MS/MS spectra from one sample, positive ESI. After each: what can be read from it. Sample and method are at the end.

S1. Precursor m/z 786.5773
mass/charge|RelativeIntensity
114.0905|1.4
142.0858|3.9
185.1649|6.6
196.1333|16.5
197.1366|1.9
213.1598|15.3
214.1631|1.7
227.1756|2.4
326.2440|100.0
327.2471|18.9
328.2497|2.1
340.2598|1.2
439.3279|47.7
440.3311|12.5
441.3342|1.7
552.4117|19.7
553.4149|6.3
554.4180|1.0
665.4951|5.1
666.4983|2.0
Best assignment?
[M+H]+ of C43H75N7O6; a weak lead is CNC(C(=O)NC(C(=O)N(C)C(C(=O)N(C)C(C(=O)N(C)C(C(=O)N(C)C(C(=O)NCCc1ccccc1)C(C)C)C(C)C)C(C)C)C(C)C)C(C)C)C(C)C or something close to it. Class: Carboxylic acids and derivatives. Elutes at 8.5 min.
Structure candidates for C43H75N7O6 [M+H]+, most likely first: CNC(C(=O)NC(C(=O)N(C)C(C(=O)N(C)C(C(=O)N(C)C(C(=O)N(C)C(C(=O)NCCc1ccccc1)C(C)C)C(C)C)C(C)C)C(C)C)C(C)C)C(C)C 0.33 | CC(C)C(N)C(=O)N(C)C(C(=O)N(C)C(C(=O)N(C)C(C(=O)N(C)C(C(=O)N(C)C(C(=O)NCCc1ccccc1)C(C)C)C(C)C)C(C)C)C(C)C)C(C)C (in silico) 0.04 | something else 0.63

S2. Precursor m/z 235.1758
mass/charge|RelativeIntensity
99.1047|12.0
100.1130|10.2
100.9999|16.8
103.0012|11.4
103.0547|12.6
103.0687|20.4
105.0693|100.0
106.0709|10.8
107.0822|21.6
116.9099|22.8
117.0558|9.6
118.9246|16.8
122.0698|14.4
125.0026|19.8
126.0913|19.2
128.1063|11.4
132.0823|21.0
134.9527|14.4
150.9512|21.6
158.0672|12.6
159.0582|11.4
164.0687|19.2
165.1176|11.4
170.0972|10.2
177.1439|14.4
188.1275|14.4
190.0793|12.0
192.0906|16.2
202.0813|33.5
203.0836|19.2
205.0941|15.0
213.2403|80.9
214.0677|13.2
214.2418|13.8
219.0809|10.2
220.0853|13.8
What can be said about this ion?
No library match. No confident formula. Low-mass fragments fit 100.1130 C6H14N+. Elutes at 8.5 min.

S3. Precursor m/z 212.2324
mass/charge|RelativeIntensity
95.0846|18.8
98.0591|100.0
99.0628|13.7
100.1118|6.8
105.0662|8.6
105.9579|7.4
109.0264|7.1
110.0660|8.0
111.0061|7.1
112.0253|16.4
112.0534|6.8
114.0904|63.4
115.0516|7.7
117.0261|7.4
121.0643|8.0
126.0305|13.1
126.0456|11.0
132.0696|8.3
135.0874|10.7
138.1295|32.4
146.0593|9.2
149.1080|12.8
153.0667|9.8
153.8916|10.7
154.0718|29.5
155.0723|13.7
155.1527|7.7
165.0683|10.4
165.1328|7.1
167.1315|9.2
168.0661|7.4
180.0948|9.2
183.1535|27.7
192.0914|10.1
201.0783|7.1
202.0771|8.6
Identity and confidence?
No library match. No confident formula. Elutes at 8.6 min.

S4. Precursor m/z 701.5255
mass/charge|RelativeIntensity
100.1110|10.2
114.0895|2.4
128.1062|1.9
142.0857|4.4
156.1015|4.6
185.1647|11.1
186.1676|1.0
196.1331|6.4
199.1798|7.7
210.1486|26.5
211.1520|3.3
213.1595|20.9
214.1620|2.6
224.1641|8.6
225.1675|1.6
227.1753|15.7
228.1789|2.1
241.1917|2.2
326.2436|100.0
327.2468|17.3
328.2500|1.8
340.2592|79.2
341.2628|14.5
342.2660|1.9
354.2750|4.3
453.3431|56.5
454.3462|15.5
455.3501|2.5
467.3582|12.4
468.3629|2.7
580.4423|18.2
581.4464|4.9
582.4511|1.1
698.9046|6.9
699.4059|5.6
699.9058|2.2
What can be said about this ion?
[M+H]+ of C39H68N6O5; probably Rhabdopeptide 700.5, CNC(C(=O)N(C)C(CC(C)C)C(=O)N(C)C(C(=O)N(C)C(C(=O)N(C)C(C(=O)NCCc1ccccc1)C(C)C)C(C)C)C(C)C)C(C)C or a near isomer. Class: Carboxylic acids and derivatives. Elutes at 8.6 min.

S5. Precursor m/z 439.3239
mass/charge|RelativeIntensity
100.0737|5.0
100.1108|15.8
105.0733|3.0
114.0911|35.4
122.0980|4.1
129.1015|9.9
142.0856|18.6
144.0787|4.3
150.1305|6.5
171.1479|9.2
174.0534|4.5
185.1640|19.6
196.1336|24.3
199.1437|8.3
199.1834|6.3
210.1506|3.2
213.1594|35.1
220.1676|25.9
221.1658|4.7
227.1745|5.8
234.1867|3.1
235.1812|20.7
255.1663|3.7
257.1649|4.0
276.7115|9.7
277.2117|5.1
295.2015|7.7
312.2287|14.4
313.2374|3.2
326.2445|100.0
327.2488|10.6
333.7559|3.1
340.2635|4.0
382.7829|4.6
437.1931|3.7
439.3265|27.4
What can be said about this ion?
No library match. Candidate ion formulas, none certain: C23H43N4O4+, score 0.09. Low-mass fragments fit 100.1108 C6H14N+. Elutes at 8.6 min.

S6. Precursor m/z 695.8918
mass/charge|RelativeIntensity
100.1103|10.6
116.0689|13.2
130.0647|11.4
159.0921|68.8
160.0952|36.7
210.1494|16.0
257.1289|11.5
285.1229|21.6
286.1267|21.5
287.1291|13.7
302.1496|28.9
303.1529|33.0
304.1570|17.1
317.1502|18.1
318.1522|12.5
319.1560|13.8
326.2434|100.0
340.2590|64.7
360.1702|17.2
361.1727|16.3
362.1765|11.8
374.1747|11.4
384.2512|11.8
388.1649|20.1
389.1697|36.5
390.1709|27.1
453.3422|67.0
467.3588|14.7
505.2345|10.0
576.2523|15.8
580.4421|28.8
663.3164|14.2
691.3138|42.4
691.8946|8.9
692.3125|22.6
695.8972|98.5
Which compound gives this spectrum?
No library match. No confident formula. Low-mass fragments fit 116.0689 C5H10NO2+, 100.1103 C6H14N+. Elutes at 8.6 min.

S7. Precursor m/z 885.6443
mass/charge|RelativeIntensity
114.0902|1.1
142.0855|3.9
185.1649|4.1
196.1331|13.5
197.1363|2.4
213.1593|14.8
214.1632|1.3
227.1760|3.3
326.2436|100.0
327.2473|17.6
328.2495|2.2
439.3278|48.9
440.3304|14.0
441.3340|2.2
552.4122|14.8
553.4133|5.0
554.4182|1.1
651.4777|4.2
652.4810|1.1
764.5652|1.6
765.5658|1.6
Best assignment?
Fragments: 213.1593 C11H21N2O2+, 196.1331 C11H18NO2+, 185.1649 C10H21N2O+. Ion C48H85N8O7+, likely [M+H]+ of C48H84N8O7; structure open. Elutes at 8.7 min.
Structure candidates for C48H84N8O7 [M+H]+, most likely first: CNC(C(=O)NC(C(=O)N(C)C(C(=O)N(C)C(C(=O)NC(C(=O)N(C)C(C(=O)N(C)C(C(=O)NCCc1ccccc1)C(C)C)C(C)C)C(C)C)C(C)C)C(C)C)C(C)C)C(C)C 0.19 | CNC(C(=O)NC(C(=O)N(C)C(C(=O)N(C)C(C(=O)N(C)C(C(=O)NC(C(=O)N(C)C(C(=O)NCCc1ccccc1)C(C)C)C(C)C)C(C)C)C(C)C)C(C)C)C(C)C)C(C)C (in silico) 0.16 | something else 0.65

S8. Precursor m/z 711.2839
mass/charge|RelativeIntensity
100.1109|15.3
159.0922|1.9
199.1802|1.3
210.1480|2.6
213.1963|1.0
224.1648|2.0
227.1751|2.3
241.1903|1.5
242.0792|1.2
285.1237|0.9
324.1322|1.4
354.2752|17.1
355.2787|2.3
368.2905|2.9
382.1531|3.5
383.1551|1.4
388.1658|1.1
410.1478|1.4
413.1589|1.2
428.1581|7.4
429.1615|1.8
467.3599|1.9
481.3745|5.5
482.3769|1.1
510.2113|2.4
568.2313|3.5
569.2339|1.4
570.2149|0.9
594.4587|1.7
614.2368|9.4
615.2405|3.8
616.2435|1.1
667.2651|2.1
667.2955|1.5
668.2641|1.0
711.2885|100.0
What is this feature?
Assigned ions: 667.2955 C38H40N6NaO4+, 224.1648 C13H22NO2+, 210.1480 C12H20NO2+, 199.1802 C11H23N2O+, 159.0922 C10H11N2+, 100.1109 C6H14N+. Ion formula probably C39H40N6NaO6+. Elutes at 8.7 min.

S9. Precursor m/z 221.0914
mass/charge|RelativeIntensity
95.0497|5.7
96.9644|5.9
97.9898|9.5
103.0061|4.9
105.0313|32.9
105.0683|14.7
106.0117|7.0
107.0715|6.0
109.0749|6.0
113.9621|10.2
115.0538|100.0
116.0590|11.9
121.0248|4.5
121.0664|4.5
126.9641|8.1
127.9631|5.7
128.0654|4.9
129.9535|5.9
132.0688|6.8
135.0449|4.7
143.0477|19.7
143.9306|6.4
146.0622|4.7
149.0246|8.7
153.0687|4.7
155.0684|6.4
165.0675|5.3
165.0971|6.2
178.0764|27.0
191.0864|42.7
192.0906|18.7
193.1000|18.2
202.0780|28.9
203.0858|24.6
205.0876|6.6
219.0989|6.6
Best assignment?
Fragments: 191.0864 C15H11+, 115.0538 C9H7+, 105.0313 C7H5O+. Ion C16H13O+, likely [M+H]+ of C16H12O; structure open. Elutes at 8.7 min.
Structure candidates for C16H12O [M+H]+, most likely first: 2,5-diphenylfuran, c1ccc(-c2ccc(-c3ccccc3)o2)cc1 0.14 | 2-benzylidene-3H-inden-1-one, O=C1C(=Cc2ccccc2)Cc2ccccc21 0.10 | 2,4-diphenylfuran, c1ccc(-c2coc(-c3ccccc3)c2)cc1 0.05 | something else 0.71

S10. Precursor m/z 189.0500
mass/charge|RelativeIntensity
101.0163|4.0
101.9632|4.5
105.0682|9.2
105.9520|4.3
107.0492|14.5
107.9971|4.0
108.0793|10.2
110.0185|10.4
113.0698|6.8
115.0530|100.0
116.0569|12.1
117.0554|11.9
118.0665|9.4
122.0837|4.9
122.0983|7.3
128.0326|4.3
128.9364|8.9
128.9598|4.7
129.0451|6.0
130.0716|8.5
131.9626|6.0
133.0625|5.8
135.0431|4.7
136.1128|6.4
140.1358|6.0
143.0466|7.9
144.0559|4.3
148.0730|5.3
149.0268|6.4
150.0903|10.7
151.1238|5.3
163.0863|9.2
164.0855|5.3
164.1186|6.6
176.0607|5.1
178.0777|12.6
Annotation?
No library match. No confident formula. Elutes at 8.7 min.

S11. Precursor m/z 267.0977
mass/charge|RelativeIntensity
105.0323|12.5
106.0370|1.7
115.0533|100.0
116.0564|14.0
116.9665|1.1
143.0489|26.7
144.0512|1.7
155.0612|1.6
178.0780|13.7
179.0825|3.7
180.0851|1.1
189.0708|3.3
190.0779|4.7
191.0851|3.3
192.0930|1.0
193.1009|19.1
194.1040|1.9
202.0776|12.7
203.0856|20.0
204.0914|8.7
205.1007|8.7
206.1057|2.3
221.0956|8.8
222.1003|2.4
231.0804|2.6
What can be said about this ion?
Ion formula probably C17H15O3+. This scan alone may not settle the call. Elutes at 8.8 min.

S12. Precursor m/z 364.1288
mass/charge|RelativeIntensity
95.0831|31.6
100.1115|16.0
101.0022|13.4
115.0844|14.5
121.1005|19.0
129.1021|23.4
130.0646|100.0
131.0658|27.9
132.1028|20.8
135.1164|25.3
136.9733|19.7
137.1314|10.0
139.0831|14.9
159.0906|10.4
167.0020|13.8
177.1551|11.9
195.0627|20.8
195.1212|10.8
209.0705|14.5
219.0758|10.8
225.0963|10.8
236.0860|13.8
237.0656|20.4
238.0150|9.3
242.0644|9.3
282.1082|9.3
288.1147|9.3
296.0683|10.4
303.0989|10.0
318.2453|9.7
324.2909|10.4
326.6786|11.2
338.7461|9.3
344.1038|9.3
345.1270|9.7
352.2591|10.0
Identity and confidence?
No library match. No confident formula. Mass differences fit C5H8 to 296.0683. Low-mass fragments fit 132.1028 C6H14NO2+, 115.0844 C5H11N2O+, 100.1115 C6H14N+. Elutes at 8.8 min.

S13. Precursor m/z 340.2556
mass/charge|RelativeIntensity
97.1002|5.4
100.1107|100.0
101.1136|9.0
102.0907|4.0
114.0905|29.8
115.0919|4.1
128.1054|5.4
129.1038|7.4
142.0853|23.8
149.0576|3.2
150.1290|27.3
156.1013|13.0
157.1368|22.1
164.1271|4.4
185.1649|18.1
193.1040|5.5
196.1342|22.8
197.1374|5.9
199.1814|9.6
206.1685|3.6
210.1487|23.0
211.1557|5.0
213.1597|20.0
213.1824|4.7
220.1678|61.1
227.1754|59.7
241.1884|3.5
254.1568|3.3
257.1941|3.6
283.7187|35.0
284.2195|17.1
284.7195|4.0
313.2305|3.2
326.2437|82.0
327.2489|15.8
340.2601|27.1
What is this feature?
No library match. Candidate ion formulas, none certain: C18H34N3O3+, score 0.23. Low-mass fragments fit 100.1107 C6H14N+, 97.1002 C7H13+. Elutes at 8.8 min.

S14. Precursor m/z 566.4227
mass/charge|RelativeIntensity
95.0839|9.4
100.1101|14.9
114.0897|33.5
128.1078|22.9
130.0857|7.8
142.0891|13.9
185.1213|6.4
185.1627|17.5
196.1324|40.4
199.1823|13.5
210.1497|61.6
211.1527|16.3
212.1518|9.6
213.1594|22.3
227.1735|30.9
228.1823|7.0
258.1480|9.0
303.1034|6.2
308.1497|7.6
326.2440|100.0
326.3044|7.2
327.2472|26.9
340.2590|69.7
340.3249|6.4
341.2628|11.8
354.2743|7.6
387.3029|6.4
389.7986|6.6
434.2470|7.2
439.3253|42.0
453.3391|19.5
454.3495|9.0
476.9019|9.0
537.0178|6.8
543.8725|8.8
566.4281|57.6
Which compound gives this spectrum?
Fragments: 340.2590 C18H34N3O3+, 326.2440 C17H32N3O3+, 210.1497 C12H20NO2+, 196.1324 C11H18NO2+. Ion formula probably C30H56N5O5+. Elutes at 8.8 min.

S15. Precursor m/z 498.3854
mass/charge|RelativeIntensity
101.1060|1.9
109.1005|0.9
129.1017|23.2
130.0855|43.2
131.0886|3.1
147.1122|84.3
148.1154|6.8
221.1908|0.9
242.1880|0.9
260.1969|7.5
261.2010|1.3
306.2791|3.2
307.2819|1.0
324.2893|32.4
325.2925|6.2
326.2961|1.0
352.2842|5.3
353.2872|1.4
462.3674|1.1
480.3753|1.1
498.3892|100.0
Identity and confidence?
Assigned ions: 352.2842 C21H38NO3+, 324.2893 C20H38NO2+, 147.1122 C6H15N2O2+, 130.0855 C6H12NO2+. Ion C27H52N3O5+, likely [M+H]+ of C27H51N3O5; structure open. Elutes at 8.9 min.

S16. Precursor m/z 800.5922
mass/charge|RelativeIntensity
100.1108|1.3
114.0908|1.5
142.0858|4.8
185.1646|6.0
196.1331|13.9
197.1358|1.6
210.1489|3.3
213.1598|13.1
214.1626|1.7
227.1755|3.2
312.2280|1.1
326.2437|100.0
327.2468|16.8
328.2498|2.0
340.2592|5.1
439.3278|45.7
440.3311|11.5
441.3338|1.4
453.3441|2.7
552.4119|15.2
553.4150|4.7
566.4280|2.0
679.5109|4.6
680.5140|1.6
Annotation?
Ion C44H78N7O6+, likely [M+H]+ of C44H77N7O6; structure open. Elutes at 8.9 min.
Structure candidates for C44H77N7O6 [M+H]+, most likely first: CNC(C(=O)NC(C(=O)N(C)C(C(=O)N(C)C(C(=O)N(C)C(C(=O)N(C)C(CC(C)C)C(=O)NCCc1ccccc1)C(C)C)C(C)C)C(C)C)C(C)C)C(C)C (in silico) 0.12 | Rhabdopeptide 5, CNC(CC(C)C)C(=O)N(C)C(C(=O)NC(C(=O)N(C)C(C(=O)N(C)C(C(=O)N(C)C(C(=O)NCCc1ccccc1)C(C)C)C(C)C)C(C)C)C(C)C)C(C)C 0.06 | something else 0.82

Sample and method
Sample origin: Photorhabdus or Xenorhabdus
MS platform: impact
Preparation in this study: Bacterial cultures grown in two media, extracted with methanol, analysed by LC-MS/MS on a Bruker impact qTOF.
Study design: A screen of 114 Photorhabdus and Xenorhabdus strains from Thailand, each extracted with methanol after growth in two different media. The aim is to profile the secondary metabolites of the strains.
Sample metadata: method: Bruker impact qTOF LC-MS/MS; extract: methanol; material: bacterial culture extract
Dataset: PhotoXeno Thai screen
